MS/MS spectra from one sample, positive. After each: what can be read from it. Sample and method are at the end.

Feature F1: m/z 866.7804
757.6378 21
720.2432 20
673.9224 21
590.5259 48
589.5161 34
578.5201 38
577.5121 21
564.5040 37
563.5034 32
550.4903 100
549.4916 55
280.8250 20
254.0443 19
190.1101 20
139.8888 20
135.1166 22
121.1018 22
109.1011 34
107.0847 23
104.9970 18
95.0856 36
Ion formula probably C53H104NO7+. This spectrum alone may not be enough to confirm it. RT 1187 s. CE 30.

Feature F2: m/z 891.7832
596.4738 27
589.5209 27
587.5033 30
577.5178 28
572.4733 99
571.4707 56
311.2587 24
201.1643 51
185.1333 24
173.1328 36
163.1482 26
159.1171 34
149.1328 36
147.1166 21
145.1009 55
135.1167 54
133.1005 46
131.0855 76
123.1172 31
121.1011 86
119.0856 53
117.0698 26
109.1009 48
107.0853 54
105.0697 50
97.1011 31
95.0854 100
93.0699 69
Low-mass fragments fit 163.1482 C12H19+, 147.1166 C11H15+, 145.1009 C11H13+, 135.1167 C10H15+, 133.1005 C10H13+, 131.0855 C10H11+, 121.1011 C9H13+, 119.0856 C9H11+, 117.0698 C9H9+, 109.1009 C8H13+, 107.0853 C8H11+, 105.0697 C8H9+, 97.1011 C7H13+, 95.0854 C7H11+, 93.0699 C7H9+. The spectrum may be mixed. RT 1187 s. CE 30.

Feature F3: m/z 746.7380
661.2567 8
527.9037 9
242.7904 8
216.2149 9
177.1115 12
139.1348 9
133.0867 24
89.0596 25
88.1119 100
Ion formula probably C49H96NO3+. A better scan would help confirm this. RT 1187 s. CE 30.
Peak assignments: 88.1119: C5H14N+

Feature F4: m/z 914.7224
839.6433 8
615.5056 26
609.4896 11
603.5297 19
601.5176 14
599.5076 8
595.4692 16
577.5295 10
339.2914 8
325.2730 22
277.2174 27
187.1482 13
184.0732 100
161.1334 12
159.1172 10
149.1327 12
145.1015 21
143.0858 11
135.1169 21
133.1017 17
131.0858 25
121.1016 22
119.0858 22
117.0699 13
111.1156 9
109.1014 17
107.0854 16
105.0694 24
Low-mass fragments fit 135.1169 C10H15+, 117.0699 C9H9+, 109.1014 C8H13+, 107.0854 C8H11+, 105.0694 C8H9+. The spectrum may be mixed. RT 1187 s. CE 30.

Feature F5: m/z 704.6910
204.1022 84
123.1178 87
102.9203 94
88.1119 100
Ion formula probably C46H90NO3+. A better scan would help confirm this. The spectrum may be mixed. RT 1187 s. CE 30.

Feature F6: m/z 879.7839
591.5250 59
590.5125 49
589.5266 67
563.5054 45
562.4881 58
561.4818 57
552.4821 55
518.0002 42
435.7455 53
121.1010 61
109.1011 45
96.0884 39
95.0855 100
Ion formula probably C54H104NO7+. What was isolated is the M+1 isotope of that ion. The spectrum may be mixed. RT 1188 s. CE 30.

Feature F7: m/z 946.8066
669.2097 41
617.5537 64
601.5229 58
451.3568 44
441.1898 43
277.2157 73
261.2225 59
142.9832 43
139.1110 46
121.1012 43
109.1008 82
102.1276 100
Ion formula probably C58H108NO8+. A better scan would help confirm this. The spectrum may be mixed. RT 1188 s. CE 30.
Peak assignments: 109.1008: C8H13+; 121.1012: C9H13+; 139.1110: C9H15O+; 277.2157: C18H29O2+; 451.3568: C31H47O2+

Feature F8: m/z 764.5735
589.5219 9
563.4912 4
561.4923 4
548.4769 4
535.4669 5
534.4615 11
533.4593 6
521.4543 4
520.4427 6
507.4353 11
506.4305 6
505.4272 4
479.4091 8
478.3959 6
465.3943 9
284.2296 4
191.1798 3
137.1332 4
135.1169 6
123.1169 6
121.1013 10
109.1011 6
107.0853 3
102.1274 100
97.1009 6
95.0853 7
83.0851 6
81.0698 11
Low-mass fragments fit 135.1169 C10H15+, 123.1169 C9H15+, 121.1013 C9H13+, 109.1011 C8H13+, 102.1274 C6H16N+, 97.1009 C7H13+, 95.0853 C7H11+, 83.0851 C6H11+, 81.0698 C6H9+. The spectrum may be mixed. RT 1188 s. CE 30.

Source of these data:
Organism: Caenorhabditis elegans
MS platform: Thermo Orbitrap ID-X Tribrid
This injection: genotype: wild type; method: positive mode lipidomics, C18; time: day 1 adult; material: whole worms (day 1 adults); medium: NGM plates with OP50, 51 mM NaCl; chromatography: Reversed phase; Thermo Accucore Vanquish C18+ UHPLC (100 x 2.1mm, 1.5um)
Dataset: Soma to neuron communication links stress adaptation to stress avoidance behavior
